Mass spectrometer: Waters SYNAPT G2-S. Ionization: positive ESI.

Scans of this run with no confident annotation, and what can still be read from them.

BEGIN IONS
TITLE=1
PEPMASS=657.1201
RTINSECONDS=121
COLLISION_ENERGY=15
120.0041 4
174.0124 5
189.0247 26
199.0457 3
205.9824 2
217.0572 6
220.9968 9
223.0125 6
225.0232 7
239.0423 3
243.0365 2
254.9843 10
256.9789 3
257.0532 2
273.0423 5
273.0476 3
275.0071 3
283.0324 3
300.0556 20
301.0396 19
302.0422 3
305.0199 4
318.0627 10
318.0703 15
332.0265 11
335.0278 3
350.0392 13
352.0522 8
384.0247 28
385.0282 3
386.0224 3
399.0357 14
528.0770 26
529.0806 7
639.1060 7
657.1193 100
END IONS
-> Unassigned.

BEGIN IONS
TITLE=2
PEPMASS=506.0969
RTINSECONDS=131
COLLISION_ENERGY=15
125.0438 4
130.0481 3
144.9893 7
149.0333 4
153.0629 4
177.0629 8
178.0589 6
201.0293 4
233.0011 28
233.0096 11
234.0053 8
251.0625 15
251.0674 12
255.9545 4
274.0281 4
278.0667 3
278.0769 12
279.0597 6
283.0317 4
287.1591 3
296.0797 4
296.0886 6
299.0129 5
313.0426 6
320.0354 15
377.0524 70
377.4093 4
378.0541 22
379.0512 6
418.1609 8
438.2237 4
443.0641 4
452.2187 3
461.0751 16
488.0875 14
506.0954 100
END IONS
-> Candidate ion formulas, none certain: C23H21N3NaO7S+ 0.28.

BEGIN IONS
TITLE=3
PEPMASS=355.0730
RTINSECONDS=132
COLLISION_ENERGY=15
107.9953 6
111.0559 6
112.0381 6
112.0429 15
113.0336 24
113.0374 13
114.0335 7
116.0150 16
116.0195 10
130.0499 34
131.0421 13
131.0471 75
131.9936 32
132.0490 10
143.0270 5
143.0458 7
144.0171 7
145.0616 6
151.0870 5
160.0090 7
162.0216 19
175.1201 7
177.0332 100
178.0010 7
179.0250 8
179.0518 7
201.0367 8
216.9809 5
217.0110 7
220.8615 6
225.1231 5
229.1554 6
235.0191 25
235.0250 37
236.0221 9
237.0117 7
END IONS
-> Likely Cys-Gly disulfide, NC(CSSCC(N)C(=O)NCC(=O)O)C(=O)NCC(=O)O or a close isomer (C10H18N4O6S2, [M+H]+).

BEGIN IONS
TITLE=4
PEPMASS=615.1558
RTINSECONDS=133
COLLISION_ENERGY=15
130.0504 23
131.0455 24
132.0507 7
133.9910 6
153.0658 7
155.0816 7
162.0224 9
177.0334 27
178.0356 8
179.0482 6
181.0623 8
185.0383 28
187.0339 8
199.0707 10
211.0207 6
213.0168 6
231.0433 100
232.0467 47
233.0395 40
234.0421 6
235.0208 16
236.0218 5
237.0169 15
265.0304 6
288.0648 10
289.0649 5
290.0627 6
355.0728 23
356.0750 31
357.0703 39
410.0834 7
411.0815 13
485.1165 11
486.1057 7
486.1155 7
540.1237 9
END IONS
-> Small ions: 130.0504 C5H8NO3+.

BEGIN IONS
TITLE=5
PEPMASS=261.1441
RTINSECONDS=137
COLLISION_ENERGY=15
100.0763 6 C5H10NO+
101.0788 1
110.0623 2
118.0858 2
120.0480 1
137.0746 1
138.0571 8
143.1204 1
155.1166 6
184.0639 3
187.0260 1
187.1486 1
202.1340 1
215.1386 100 C10H19N2O3+ (CH2O2 lost)
216.1307 2
216.1410 8
216.1474 5
217.1389 1
217.1452 2
217.1564 2
242.2348 1
248.8228 2
261.1441 67 C11H21N2O5+ precursor
END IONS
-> Ion formula probably C11H21N2O5+. This spectrum alone may not be enough to confirm it. (p = 0.67)

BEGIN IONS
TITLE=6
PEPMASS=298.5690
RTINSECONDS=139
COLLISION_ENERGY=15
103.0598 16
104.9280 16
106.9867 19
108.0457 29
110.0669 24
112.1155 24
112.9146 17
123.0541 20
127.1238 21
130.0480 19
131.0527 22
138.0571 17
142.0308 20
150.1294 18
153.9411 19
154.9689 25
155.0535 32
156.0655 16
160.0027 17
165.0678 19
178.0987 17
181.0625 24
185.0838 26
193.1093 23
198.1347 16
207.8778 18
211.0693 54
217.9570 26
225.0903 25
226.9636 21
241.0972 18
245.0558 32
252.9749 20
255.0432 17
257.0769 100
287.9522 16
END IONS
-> Not annotated.

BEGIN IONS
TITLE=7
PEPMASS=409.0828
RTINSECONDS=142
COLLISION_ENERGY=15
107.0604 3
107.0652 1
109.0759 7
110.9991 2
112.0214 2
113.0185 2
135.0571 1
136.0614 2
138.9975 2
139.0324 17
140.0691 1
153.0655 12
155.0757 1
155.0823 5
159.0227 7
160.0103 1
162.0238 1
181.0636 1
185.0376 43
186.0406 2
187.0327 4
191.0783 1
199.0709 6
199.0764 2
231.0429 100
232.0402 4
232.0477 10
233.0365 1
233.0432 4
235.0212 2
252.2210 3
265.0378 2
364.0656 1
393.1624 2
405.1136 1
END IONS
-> Small ions: 109.0759 C6H9N2+. Candidate ion formulas, none certain: C21H17N2O5S+ 0.18.

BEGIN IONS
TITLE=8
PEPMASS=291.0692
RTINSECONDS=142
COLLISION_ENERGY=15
107.9874 3
112.0407 3
114.0539 3
116.0269 3
119.0491 4 C8H7O+
128.0593 3
128.1045 6
136.0601 3
138.0602 6
143.0566 3
147.0420 8 C7H8NaO2+
147.0468 3
148.0475 4
159.0282 100 C5H4N4NaO+
160.0279 11
161.0717 9 C9H9N2O+
164.1054 3
167.0314 5 C6H8NaO4+
168.1022 8
168.9368 5
172.8641 4
194.1174 5
199.0573 29
199.2495 3
204.1009 7
209.8718 3
210.8737 3
212.1261 6
212.9346 3
230.1358 14
230.1440 6
231.1448 5
245.0587 3
258.1320 5
258.8992 3
262.8954 3
END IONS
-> Likely Inosine, O=c1nc[nH]c2c1ncn2C1OC(CO)C(O)C1O (C10H12N4O5, [M+Na]+). Class: Purine nucleosides. A better scan would help confirm this. (p = 0.71).
Possible structures for C10H12N4O5 [M+Na]+ (probability): Inosine, O=c1nc[nH]c2c1ncn2C1OC(CO)C(O)C1O (71%); not listed (29%)

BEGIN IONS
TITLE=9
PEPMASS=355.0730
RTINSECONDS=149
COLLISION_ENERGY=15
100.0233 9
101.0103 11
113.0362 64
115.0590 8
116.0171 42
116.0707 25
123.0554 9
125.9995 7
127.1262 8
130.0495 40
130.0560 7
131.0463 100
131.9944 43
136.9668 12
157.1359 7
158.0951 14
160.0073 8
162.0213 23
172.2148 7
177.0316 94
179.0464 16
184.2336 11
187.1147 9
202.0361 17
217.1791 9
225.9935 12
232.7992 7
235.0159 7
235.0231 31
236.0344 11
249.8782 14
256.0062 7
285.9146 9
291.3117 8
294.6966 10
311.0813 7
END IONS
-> Small ions: 130.0495 C5H8NO3+, 116.0707 C5H10NO2+.

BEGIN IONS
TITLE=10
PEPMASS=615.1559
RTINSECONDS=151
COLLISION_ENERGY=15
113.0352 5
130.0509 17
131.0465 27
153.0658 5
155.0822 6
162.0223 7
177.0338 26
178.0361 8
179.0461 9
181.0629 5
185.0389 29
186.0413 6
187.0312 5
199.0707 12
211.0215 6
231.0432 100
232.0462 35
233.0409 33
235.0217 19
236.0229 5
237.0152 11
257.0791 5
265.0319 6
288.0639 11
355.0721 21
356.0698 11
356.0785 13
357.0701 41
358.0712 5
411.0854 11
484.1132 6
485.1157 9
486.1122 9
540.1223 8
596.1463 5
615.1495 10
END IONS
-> Small ions: 155.0822 C7H11N2O2+, 130.0509 C5H8NO3+.

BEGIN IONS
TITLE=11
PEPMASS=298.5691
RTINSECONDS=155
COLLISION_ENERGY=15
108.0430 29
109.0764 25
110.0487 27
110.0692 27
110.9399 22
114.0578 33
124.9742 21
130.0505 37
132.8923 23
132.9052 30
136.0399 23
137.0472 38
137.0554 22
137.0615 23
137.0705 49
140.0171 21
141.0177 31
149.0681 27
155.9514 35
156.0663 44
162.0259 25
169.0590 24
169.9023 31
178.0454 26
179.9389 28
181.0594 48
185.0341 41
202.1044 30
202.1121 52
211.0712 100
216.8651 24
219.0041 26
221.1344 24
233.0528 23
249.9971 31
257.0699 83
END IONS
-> No confident match or formula.

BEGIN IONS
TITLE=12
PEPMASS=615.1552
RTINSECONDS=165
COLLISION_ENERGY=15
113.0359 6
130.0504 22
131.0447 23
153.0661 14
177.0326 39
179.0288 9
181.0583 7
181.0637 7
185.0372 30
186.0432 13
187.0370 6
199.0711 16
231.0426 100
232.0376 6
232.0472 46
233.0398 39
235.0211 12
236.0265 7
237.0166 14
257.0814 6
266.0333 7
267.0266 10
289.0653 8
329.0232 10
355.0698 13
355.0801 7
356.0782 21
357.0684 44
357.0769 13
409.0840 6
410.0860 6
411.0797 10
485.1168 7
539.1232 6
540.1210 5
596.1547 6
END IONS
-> Small ions: 153.0661 C7H9N2O2+, 130.0504 C5H8NO3+. Candidate ion formulas, none certain: C21H28N8O12P+ 0.21.

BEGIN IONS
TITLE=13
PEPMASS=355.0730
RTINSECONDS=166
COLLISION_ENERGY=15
100.0196 11
107.9744 6 CH2NO3S+
111.0584 12
112.0407 13
113.0350 10 C4H5N2O2+
116.0168 8 C4H6NOS+
130.0491 36
131.0463 22 C4H7N2O3+
131.9923 21 C3H2NO5+
134.9506 11
137.0436 14
139.0749 20 C8H11O2+
159.0276 8
160.0072 16 C5H6NO3S+
161.9619 17 C4H2O5S+•
162.9801 12
164.9590 11
173.9611 7 C3N3O4S+
177.0332 100 C5H9N2O3S+
190.9651 7 C5H3O6S+
191.9746 6
192.9886 8 C8H5N2S2+
202.1262 8
207.0302 7
207.9666 73 C3H2N3O6S+
208.9697 7
226.9343 7
226.9781 11
235.0252 16 C6H9N3O5S+•
244.1726 7
246.9885 7
261.1297 8
262.9904 7
293.9974 9
301.9708 7
316.2402 6
END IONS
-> Ion formula probably C10H19N4O6S2+. (p = 0.56).
Possible structures for C10H18N4O6S2 [M+H]+ (probability): Cys-Gly disulfide, NC(CSSCC(N)C(=O)NCC(=O)O)C(=O)NCC(=O)O (50%); not listed (50%)

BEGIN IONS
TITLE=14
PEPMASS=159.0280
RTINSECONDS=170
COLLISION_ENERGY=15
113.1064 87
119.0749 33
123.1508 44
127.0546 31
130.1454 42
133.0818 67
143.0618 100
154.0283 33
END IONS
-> Ion formula probably C6H7O5+. Some main peaks are unassigned, so the spectrum may be mixed.

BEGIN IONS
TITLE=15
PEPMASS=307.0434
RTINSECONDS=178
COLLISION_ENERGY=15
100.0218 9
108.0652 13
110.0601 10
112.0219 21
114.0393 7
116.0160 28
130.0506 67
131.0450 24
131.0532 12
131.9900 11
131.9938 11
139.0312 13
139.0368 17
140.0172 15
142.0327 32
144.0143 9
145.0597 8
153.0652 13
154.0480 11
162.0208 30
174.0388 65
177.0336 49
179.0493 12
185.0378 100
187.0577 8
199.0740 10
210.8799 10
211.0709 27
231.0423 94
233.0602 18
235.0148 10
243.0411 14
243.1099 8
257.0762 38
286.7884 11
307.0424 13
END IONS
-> Small ions: 130.0506 C5H8NO3+, 108.0652 C3H10NO3+.
